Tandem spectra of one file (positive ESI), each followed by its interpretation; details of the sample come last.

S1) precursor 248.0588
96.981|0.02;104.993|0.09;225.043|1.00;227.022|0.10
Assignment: Likely siloxane background ion. (p = 0.95). tR 0.7 min.

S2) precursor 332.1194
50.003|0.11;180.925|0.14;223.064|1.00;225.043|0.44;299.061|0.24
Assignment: Likely siloxane background ion. (p = 0.95). tR 0.7 min.

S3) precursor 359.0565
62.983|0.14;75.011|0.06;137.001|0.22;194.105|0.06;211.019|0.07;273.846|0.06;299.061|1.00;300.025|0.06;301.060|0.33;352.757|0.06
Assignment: Likely siloxane background ion. (p = 0.95). tR 0.7 min.

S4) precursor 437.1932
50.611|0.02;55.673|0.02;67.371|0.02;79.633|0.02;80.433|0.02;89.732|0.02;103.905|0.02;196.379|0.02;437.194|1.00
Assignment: Ion formula probably C24H30NaO6+. A better scan would help confirm this. tR 0.8 min.

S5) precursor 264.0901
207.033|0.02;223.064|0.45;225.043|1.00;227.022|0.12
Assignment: Likely siloxane background ion. (p = 0.95). tR 0.8 min.

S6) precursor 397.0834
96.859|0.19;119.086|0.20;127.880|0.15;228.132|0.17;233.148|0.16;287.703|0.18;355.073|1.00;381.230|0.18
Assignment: Likely siloxane background ion. A better scan would help confirm this. (p = 0.93). tR 0.8 min.

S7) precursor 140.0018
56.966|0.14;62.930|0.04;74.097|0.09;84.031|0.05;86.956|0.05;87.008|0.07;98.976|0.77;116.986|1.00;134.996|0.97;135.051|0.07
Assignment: Likely inorganic or metal-containing ion. (p = 0.80). tR 0.8 min.

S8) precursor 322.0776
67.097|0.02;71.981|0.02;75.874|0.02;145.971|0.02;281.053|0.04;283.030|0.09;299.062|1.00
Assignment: Likely siloxane background ion. (p = 0.95). tR 0.8 min.

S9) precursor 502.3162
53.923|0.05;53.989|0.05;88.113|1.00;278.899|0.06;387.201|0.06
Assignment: Tentative formulas, best first: C29H44NO6+, score 0.37. tR 0.8 min.

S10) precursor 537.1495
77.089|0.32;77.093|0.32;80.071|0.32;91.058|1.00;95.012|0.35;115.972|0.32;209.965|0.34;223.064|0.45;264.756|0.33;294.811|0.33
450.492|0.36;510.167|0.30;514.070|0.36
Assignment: Likely siloxane background ion. A better scan would help confirm this. (p = 0.93). tR 0.8 min.

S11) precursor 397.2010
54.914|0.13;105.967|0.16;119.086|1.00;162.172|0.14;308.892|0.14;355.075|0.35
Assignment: Ion formula probably C24H29O5+. (p = 0.51) The spectrum may be mixed. tR 0.8 min.
Peak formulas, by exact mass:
  119.086 C9H11+

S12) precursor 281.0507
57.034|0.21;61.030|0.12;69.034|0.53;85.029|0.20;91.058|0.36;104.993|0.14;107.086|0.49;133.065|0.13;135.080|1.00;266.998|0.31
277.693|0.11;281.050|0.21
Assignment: Likely siloxane background ion. A better scan would help confirm this. (p = 0.93). tR 0.8 min.

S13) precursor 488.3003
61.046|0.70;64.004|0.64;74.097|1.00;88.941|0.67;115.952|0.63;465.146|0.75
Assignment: Ion formula probably C28H42NO6+. Much of the strong signal is not assigned to this ion. tR 0.8 min.

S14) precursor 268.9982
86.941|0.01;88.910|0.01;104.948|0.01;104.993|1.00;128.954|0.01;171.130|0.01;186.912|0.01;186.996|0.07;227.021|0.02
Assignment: Reads as salt cluster ion (C6H9O6Na4+). (p = 0.97). tR 0.8 min.

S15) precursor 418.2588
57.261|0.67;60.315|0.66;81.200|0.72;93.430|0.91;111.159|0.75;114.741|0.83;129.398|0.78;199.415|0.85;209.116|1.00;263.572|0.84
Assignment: Ion formula probably C24H36NO5+. A better scan would help confirm this. Much of the strong signal is not assigned to this ion. tR 0.8 min.

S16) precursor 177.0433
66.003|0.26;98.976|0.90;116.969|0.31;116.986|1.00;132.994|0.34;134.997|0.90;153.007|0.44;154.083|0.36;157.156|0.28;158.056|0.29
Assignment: Reads as calcium adduct ion (CaC5H13O4+). A better scan would help confirm this. (p = 0.94). tR 0.9 min.

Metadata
Source: Homo sapiens
Acquired on: Thermo Scientific Q Exactive Orbitrap
Clinical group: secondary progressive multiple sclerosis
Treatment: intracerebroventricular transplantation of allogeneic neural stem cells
Method: lipidomics positive mode
Time: 6 months after transplantation
Material: cerebrospinal fluid
Run details: time group: FU6
Title: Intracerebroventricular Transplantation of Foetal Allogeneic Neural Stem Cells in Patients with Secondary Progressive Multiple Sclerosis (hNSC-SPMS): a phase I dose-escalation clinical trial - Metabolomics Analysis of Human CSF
